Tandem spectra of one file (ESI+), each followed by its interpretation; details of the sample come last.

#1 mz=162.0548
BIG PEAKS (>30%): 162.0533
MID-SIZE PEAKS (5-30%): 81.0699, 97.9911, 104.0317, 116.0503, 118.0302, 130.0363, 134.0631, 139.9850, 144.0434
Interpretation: Ion C9H8NO2+, likely [M+H]+ of C9H7NO2; structure open. Retention 0.5 min.

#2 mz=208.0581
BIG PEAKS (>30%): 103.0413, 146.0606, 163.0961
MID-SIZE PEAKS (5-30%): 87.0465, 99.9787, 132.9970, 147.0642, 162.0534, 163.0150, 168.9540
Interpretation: Neutral losses: CH2O2 to 162.0534. Retention 1.0 min.

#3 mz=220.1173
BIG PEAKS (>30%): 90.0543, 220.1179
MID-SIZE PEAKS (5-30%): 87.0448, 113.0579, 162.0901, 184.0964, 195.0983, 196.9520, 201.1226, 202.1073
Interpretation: Ion C9H18NO5+, likely [M+H]+ of C9H17NO5; structure open. Retention 0.9 min.

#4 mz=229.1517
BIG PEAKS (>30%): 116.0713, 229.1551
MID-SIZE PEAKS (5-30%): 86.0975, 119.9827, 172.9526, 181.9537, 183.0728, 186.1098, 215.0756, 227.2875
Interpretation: No annotation. Retention 1.8 min.

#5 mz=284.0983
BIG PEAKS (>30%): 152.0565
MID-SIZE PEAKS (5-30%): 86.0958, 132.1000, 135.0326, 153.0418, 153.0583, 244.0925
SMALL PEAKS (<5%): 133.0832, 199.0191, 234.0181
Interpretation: Ion C10H14N5O5+, likely [M+H]+ of C10H13N5O5; structure open. Retention 0.5 min.
Assigned peaks: 152.0565: C5H6N5O+; 244.0925: C9H14N3O5+ loss of CN2

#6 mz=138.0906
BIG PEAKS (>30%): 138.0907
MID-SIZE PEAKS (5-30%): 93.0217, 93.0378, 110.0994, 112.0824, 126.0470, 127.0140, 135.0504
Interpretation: Ion formula probably C8H12NO+. A better scan would help confirm this. Retention 0.8 min.

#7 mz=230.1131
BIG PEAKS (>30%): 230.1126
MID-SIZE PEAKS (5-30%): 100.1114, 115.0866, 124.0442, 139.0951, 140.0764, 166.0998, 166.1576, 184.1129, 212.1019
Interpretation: Neutral losses: H2O to 212.1019. Low-mass fragments fit 115.0866 C5H11N2O+, 100.1114 C6H14N+. Retention 0.5 min.

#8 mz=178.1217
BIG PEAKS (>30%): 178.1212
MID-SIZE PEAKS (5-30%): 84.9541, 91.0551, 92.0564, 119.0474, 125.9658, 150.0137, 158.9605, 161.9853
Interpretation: Ion formula C11H16NO+; adduct and structure open. A better scan would help confirm this. Retention 1.8 min.

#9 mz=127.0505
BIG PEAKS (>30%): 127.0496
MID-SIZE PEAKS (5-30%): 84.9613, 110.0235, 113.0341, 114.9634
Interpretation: Ion formula probably C5H7N2O2+. A better scan would help confirm this. Retention 0.8 min.

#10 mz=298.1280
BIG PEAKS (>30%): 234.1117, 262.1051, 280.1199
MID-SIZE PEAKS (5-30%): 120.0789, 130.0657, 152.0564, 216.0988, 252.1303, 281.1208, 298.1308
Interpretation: Ion formula probably C14H20NO6+. Retention 0.8 min.

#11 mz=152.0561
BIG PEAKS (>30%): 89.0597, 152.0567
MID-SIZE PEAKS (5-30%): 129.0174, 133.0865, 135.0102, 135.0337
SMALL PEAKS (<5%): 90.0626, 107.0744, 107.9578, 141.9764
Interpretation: Ion formula C5H6N5O+; adduct and structure open. A better scan would help confirm this. Retention 0.5 min.

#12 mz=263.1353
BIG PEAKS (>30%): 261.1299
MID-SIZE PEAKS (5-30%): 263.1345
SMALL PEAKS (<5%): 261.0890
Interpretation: Ion formula probably C12H20N2NaO3+. Another ion of the same compound would help confirm this. Retention 1.9 min.

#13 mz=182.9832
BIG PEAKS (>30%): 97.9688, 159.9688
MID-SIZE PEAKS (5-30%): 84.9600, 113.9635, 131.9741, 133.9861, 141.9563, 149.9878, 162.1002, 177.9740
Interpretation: Likely inorganic or metal-containing ion. Retention 1.5 min.

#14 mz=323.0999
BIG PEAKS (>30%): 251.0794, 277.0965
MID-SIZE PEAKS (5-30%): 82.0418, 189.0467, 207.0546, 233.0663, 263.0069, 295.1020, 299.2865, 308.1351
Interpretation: Ion formula probably C11H20N2O7P+. A better scan would help confirm this. Retention 1.8 min.

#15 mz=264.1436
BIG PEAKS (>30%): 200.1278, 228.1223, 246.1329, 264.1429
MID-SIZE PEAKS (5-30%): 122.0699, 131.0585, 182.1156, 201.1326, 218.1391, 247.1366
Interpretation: Ion C11H22NO6+, likely [M+H]+ of C11H21NO6; structure open. Class: Carboxylic acids and derivatives. A better scan would help confirm this. Retention 0.5 min.
Chance of each structure for C11H21NO6 [M+H]+: 17% CC(C)CC(NCC(=O)C(O)C(O)CO)C(=O)O; 5% CC(C)CC(NCC1(O)OCC(O)C1O)C(=O)O (in silico); 78% none of these
Assigned peaks: 200.1278: C10H18NO3+ loss of CH2O2 + H2O; 218.1391: C10H20NO4+ loss of CH2O2; 228.1223: C11H18NO4+ loss of 2 H2O; 246.1329: C11H20NO5+ loss of H2O; 264.1429: C11H22NO6+ precursor

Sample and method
Source: Homo sapiens
Instrument: maXis
Study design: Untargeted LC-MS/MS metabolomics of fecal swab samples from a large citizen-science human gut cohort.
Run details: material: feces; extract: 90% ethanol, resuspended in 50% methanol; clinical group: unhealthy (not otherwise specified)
Study: AmericanGut3K dataset
Keywords: Fecal
MassIVE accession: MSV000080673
